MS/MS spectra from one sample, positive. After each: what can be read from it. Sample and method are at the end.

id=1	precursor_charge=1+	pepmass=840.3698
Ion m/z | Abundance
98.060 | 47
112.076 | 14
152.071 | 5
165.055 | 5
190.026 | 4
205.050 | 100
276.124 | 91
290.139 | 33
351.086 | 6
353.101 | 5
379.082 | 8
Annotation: Fragments with one fitting formula: 112.076 C6H10NO+, 98.060 C5H8NO+. No formula scored well. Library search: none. tR 9.8 min.

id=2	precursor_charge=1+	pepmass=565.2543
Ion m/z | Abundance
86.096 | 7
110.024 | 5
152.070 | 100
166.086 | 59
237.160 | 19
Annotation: Fragments with one fitting formula: 152.070 C8H10NO2+, 86.096 C5H12N+. Ranked ion formulas (unconfirmed): C31H37N2O8+ (100% of fragment height). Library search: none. tR 9.8 min.

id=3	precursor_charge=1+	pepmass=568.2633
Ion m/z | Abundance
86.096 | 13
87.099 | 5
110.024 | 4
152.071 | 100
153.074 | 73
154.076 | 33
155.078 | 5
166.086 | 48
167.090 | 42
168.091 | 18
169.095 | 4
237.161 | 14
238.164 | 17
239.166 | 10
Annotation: Fragments with one fitting formula: 166.086 C9H12NO2+, 152.071 C8H10NO2+, 86.096 C5H12N+. Ranked ion formulas (unconfirmed): C28H39N3NaO8+ (86% of fragment height). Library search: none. tR 9.8 min.

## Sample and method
Sample origin: Piper
Acquired on: Orbitrap ID-X
Preparation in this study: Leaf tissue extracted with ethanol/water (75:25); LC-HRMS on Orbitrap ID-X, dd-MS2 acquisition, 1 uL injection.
Material: leaf
Method: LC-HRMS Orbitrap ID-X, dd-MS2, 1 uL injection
Extract: ethanol/water 75:25
Dataset: Piper Plants LC-HRMS Screening
MassIVE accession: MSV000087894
